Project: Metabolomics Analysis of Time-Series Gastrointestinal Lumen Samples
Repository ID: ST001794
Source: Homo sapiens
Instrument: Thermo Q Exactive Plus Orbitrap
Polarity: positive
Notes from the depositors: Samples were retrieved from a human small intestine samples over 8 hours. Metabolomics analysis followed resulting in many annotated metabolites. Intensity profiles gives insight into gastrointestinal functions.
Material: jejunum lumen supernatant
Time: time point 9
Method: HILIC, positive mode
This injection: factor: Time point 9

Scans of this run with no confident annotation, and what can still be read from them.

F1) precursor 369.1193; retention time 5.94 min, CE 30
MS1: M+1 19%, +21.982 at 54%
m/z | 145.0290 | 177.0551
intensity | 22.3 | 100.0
label | C9H5O2+ | C10H9O3+
Interpretation: [M+H]+ of C17H20O9; probably 3-O-Feruloylquinic acid, COc1cc(C=CC(=O)OC2CC(O)(C(=O)O)CC(O)C2O)ccc1O or a near isomer.
Structure candidates for C17H20O9 [M+H]+, most likely first: 3-O-Feruloylquinic acid, COc1cc(C=CC(=O)OC2CC(O)(C(=O)O)CC(O)C2O)ccc1O: 21%; other: 79%

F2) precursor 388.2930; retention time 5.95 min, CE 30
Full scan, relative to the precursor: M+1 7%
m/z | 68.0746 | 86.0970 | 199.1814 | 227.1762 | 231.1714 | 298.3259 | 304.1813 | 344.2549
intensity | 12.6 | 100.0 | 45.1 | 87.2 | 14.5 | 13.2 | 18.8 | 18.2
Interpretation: Low-mass fragments fit 86.0970 C5H12N+. Often a marker: 86.0970 (leucine or isoleucine immonium); isomers are possible.

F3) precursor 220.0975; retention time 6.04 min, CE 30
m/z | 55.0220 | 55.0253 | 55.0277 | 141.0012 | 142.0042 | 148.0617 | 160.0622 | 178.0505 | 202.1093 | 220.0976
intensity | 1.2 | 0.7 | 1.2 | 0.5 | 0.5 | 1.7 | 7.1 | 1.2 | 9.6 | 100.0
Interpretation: No confident match or formula. The spectrum may be mixed.

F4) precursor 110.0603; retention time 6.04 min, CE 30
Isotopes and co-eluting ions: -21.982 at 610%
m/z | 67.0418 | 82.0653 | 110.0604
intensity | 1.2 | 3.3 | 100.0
label | - | C5H8N+ loss of CO | precursor
Interpretation: Likely formula C6H7NO ([M+H]+, ion C6H8NO+).
Structure candidates for C6H7NO [M+H]+, most likely first: Cn1cccc1C=O: 18%; 3-Hydroxy-2-methylpyridine, Cc1ncccc1O: 7%; 6-Methyl-3-hydroxypyridine, Cc1ccc(O)cn1: 5%; other: 70%

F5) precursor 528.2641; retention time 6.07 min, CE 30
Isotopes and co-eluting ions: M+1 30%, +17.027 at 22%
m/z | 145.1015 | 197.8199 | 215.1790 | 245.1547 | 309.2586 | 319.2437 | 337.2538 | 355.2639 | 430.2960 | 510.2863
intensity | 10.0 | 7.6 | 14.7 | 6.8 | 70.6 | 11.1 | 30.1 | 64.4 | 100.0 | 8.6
label | C11H13+ | - | - | C16H21O2+ | C23H33+ | C24H31+ | C24H33O+ | C24H35O2+ | C26H40NO4+ loss of H2O4S | -
Interpretation: Likely formula C26H41NO8S ([M+H]+, ion C26H42NO8S+). Class: Steroids and steroid derivatives.
Structure candidates for C26H41NO8S [M+H]+, most likely first: CC(CCC(=O)NCC(=O)O)C1CCC2C3CCC4CC(OS(=O)(=O)O)CCC4(C)C3CC(=O)C12C (in silico): 12%; other: 88%

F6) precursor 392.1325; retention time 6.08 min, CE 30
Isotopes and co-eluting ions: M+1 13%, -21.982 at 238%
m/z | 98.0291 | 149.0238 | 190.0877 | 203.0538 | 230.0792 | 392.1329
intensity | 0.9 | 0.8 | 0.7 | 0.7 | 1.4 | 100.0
label | - | C8H5O3+ | C11H12NO2+ | C6H12NaO6+ | C11H13NNaO3+ | precursor
Interpretation: Likely formula C17H23NO8 ([M+Na]+, ion C17H23NNaO8+).

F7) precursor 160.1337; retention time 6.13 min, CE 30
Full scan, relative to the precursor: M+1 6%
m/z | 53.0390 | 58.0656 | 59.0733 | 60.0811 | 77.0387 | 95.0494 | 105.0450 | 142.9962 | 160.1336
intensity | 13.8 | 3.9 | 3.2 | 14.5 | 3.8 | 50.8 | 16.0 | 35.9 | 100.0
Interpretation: The ion is C8H18NO2+.

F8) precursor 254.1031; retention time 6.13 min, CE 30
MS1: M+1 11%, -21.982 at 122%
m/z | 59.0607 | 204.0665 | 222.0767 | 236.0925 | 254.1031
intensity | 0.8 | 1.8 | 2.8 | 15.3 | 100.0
label | - | C11H10NO3+ loss of CH6O2 | C11H12NO4+ loss of CH4O | C12H14NO4+ loss of H2O | precursor
Interpretation: Likely formula C12H15NO5 ([M+H]+, ion C12H16NO5+).

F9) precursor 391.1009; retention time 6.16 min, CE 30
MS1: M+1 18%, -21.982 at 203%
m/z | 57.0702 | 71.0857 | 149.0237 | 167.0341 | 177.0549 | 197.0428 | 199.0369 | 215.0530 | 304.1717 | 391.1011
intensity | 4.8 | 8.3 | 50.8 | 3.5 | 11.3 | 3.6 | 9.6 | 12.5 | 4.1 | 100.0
label | C4H9+ | C5H11+ | C8H5O3+ | C8H7O4+ | C10H9O3+ feruloyl acylium | C7H10NaO5+ | C10H8NaO3+ | C7H12NaO6+ | - | precursor
Interpretation: [M+Na]+ of C17H20O9, probably 3-O-Feruloylquinic acid, COc1cc(C=CC(=O)OC2CC(O)(C(=O)O)CC(O)C2O)ccc1O. Class: Organooxygen compounds.
Structure candidates for C17H20O9 [M+Na]+, most likely first: 3-O-Feruloylquinic acid, COc1cc(C=CC(=O)OC2CC(O)(C(=O)O)CC(O)C2O)ccc1O: 71%; 4-Feruloylquinic acid, COc1cc(C=CC(=O)OC2C(O)CC(O)(C(=O)O)CC2O)ccc1O: 12%; COc1ccc(C=CC(=O)OC2C(O)CC(O)(C(=O)O)CC2O)cc1O: 3%; other: 14%

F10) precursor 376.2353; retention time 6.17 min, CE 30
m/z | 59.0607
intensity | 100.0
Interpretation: Low-mass fragments fit 59.0607 C2H7N2+. Formula candidates: C19H30N5O3+ (score 0.47, explains 85%).

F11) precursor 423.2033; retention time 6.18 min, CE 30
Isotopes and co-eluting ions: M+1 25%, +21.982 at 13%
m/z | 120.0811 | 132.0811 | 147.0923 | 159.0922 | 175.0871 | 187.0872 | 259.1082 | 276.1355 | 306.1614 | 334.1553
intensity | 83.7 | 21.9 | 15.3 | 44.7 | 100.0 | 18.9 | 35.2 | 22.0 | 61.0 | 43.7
label | C8H10N+ | C9H10N+ | C9H11N2+ | C10H11N2+ | C10H11N2O+ | C11H11N2O+ | C14H15N2O3+ | C14H18N3O3+ | C19H20N3O+ | C20H20N3O2+ loss of C3H7NO2
Interpretation: [M+H]+ of C23H26N4O4; probably Phe-Trp-Ala, CC(NC(=O)C(Cc1c[nH]c2ccccc12)NC(=O)C(N)Cc1ccccc1)C(=O)O or a near isomer. Class: Carboxylic acids and derivatives.
Structure candidates for C23H26N4O4 [M+H]+, most likely first: Phe-Trp-Ala, CC(NC(=O)C(Cc1c[nH]c2ccccc12)NC(=O)C(N)Cc1ccccc1)C(=O)O: 71%; other: 29%

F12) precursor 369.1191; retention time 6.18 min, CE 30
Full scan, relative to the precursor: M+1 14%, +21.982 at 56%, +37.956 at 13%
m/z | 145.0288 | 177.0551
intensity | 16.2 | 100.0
label | C9H5O2+ | C10H9O3+
Interpretation: [M+H]+ of C17H20O9; probably 3-O-Feruloylquinic acid, COc1cc(C=CC(=O)OC2CC(O)(C(=O)O)CC(O)C2O)ccc1O or a near isomer.
Structure candidates for C17H20O9 [M+H]+, most likely first: 3-O-Feruloylquinic acid, COc1cc(C=CC(=O)OC2CC(O)(C(=O)O)CC(O)C2O)ccc1O: 21%; other: 79%

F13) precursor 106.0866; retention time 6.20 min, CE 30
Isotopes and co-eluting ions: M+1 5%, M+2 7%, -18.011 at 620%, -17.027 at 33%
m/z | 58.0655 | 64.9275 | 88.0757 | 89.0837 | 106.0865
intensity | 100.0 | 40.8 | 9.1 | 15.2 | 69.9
label | C3H8N+ loss of CH4O2 | - | C4H10NO+ loss of H2O | - | precursor
Interpretation: Likely formula C4H11NO2 ([M+H]+, ion C4H12NO2+).
Structure candidates for C4H11NO2 [M+H]+, most likely first: 2-hydroxy-N,N-dimethylethanamine oxide, C[N+](C)([O-])CCO: 49%; other: 51%

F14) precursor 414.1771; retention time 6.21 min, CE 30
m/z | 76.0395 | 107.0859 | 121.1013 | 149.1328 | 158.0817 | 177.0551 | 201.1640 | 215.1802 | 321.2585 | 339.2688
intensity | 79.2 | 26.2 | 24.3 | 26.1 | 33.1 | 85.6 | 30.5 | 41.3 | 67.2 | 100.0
label | - | C8H11+ | C9H13+ | C11H17+ | C7H12NO3+ | C10H9O3+ | C15H21+ | C16H23+ | - | -
Interpretation: Best ion formula, uncertain: C19H28NO9+. A better scan would help confirm this. The spectrum may be mixed.

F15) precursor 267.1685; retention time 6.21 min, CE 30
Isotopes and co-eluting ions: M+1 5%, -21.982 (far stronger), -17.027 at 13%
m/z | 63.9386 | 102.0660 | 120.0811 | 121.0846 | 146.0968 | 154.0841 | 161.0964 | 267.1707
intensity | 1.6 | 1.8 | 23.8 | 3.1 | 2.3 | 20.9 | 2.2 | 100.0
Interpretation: Low-mass fragments fit 102.0660 C3H8N3O+. Formula candidates: C12H24N2NaO3+ (score 0.29, explains 74%).

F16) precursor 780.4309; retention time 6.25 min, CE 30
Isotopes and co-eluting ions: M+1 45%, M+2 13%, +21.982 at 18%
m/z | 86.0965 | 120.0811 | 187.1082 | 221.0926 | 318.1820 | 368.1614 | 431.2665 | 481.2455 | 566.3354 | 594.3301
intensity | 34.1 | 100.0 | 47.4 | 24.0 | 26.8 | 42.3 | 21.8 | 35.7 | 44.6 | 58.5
label | C5H12N+ | C8H10N+ | C8H15N2O3+ | C11H13N2O3+ | C17H24N3O3+ | C20H22N3O4+ | - | - | - | C32H44N5O6+
Interpretation: Likely formula C40H57N7O9 ([M+H]+, ion C40H58N7O9+). Class: Polypeptides.

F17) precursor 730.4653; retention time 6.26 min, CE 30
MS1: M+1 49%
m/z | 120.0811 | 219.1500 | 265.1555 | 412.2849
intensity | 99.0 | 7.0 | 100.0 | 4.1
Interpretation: Low-mass fragments fit 120.0811 C8H10N+. Often a marker: 120.0811 (phenylalanine immonium); isomers are possible. Formula candidates: C40H64N3O9+ (score 0.46, explains 100%).

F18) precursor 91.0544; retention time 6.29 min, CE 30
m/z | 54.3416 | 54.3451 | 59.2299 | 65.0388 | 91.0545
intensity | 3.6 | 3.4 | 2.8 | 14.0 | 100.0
label | - | - | - | C5H5+ loss of C2H2 | precursor
Interpretation: The ion is C7H7+. A better scan would help confirm this.

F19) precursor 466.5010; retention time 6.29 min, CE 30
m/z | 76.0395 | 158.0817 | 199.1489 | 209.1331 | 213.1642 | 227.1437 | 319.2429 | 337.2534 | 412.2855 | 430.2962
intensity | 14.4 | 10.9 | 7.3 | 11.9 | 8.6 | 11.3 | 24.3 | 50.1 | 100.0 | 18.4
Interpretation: Low-mass fragments fit 158.0817 C7H12NO3+, 76.0395 C2H6NO2+. The spectrum may be mixed.

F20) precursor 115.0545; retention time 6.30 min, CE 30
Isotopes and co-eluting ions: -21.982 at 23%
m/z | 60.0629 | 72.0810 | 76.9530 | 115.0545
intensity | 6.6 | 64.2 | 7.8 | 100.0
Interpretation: Best ion formula, uncertain: C9H7+. Possibly formed in the source.

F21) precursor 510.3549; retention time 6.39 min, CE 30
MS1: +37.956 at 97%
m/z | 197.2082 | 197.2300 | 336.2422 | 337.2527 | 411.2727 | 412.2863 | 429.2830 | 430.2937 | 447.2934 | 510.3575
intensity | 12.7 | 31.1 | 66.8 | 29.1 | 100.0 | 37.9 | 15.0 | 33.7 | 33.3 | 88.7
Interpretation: Formula candidates: C27H48N3O6+ (score 0.20, explains 59%).

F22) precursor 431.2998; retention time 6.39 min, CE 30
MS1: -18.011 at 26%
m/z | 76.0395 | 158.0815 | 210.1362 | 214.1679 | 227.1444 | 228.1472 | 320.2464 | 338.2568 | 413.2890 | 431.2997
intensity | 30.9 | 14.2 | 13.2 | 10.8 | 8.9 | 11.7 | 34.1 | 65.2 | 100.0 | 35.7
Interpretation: Best ion formula, uncertain: C26H40NO4+. The selected precursor is its M+1 isotope peak.

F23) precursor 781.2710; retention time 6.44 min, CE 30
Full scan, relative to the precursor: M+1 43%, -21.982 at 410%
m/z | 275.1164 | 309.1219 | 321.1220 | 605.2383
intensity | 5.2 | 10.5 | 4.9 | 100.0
label | C16H16N2NaO+ | C16H18N2NaO3+ | C17H18N2NaO3+ | C33H34N4NaO6+
Interpretation: Best ion formula, uncertain: C39H42N4NaO12+. Class: Tetrapyrroles and derivatives. Another ion of the same compound would help confirm this.

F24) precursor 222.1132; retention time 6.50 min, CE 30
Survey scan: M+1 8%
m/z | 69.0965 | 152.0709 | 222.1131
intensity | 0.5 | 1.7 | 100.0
label | - | C8H10NO2+ loss of C4H6O | precursor
Interpretation: Likely formula C12H15NO3 ([M+H]+, ion C12H16NO3+). A better scan would help confirm this.

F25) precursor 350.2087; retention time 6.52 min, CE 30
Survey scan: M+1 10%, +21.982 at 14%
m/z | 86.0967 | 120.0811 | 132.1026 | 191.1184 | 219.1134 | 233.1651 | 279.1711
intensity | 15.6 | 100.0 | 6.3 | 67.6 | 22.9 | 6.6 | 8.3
label | C5H12N+ | C8H10N+ | C6H14NO2+ | C11H15N2O+ | C12H15N2O2+ | C14H21N2O+ | C15H23N2O3+ loss of C3H5NO
Interpretation: Tentatively Ala-Phe-Ile, CCC(C)C(NC(=O)C(Cc1ccccc1)NC(=O)C(C)N)C(=O)O or a related isomer (C18H27N3O4, [M+H]+).
Structure candidates for C18H27N3O4 [M+H]+, most likely first: Ala-Phe-Leu, CC(C)CC(NC(=O)C(Cc1ccccc1)NC(=O)C(C)N)C(=O)O: 16%; Ala-Phe-Ile, CCC(C)C(NC(=O)C(Cc1ccccc1)NC(=O)C(C)N)C(=O)O: 12%; other: 72%

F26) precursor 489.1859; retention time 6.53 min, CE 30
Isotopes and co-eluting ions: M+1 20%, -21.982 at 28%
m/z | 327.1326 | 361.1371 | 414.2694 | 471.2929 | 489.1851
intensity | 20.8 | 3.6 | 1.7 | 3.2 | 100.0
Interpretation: Mass differences fit C6H10O5 to 327.1326. Formula candidates: C22H30N2NaO9+ (score 0.68, explains 73%). Top candidate: [M+Na]+ of C22H30N2O9. If C22H30N2NaO9+: assigned ions: 361.1371 C16H22N2NaO6+, 327.1326 C16H20N2NaO4+.

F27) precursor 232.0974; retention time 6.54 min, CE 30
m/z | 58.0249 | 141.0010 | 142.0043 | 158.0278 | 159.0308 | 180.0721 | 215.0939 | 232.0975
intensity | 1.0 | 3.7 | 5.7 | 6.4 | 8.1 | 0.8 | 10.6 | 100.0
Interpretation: Best ion formula, uncertain: C13H14NO3+. Possibly formed in the source. The spectrum may be mixed.

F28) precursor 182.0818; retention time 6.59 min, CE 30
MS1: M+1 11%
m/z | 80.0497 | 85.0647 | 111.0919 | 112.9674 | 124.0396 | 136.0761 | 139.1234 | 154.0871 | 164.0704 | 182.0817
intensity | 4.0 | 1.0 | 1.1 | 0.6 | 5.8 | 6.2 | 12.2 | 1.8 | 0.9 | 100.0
label | C5H6N+ | C5H9O+ loss of C4H3NO2 | - | - | C6H6NO2+ loss of C3H6O | C8H10NO+ loss of CH2O2 | - | C8H12NO2+ loss of CO | C9H10NO2+ loss of H2O | precursor
Interpretation: The ion is C9H12NO3+.

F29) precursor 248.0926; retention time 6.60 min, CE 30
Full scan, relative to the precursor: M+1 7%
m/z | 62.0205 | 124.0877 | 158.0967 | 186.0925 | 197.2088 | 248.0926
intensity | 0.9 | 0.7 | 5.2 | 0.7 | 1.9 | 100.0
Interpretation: Low-mass fragments fit 158.0967 C11H12N+, 124.0877 C6H10N3+.

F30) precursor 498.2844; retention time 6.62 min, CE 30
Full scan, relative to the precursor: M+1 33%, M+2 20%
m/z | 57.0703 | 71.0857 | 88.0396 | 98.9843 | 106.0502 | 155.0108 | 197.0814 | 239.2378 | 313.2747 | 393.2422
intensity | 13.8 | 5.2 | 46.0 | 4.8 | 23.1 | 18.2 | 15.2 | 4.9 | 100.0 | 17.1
label | C4H9+ | C5H11+ | C3H6NO2+ | H4O4P+ | C3H8NO3+ | C3H8O5P+ | C10H13O4+ | C16H31O+ | C19H37O3+ | C19H38O6P+
Interpretation: Tentatively the lipid LPS 16:0 (C22H44NO9P, [M+H]+).

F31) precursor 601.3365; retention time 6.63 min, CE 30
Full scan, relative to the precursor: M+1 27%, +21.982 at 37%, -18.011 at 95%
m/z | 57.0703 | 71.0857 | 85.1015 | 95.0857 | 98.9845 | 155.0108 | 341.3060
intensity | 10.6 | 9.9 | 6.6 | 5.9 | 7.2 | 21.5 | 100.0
label | C4H9+ | C5H11+ | C6H13+ | C7H11+ | H4O4P+ | C3H8O5P+ | C21H41O3+
Interpretation: Probably LPI 18:0, C27H53O12P, as [M+H]+.

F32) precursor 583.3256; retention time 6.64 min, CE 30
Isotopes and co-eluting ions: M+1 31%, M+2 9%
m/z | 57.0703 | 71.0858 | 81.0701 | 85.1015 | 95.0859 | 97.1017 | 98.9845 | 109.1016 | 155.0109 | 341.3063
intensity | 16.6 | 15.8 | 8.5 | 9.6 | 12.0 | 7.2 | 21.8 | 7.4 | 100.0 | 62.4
label | C4H9+ | C5H11+ | C6H9+ | C6H13+ | C7H11+ | C7H13+ | H4O4P+ | C8H13+ | C3H8O5P+ | C21H41O3+
Interpretation: Probably LPI 18:0, C27H53O12P, as [M+H-H2O]+.

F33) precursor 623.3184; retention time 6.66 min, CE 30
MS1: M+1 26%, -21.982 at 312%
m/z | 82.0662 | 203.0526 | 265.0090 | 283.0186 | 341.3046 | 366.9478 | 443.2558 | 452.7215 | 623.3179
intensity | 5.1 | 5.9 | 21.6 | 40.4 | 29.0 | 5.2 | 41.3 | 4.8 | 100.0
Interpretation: Probably LPI 18:0, C27H53O12P, as [M+Na]+.

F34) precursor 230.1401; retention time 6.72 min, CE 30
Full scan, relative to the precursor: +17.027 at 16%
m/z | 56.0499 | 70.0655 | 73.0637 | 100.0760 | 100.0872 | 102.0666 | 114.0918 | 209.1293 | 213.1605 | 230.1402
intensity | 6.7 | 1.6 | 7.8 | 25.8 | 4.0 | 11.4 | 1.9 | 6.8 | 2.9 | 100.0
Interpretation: Low-mass fragments fit 114.0918 C6H12NO+, 100.0760 C5H10NO+, 70.0655 C4H8N+, 56.0499 C3H6N+.
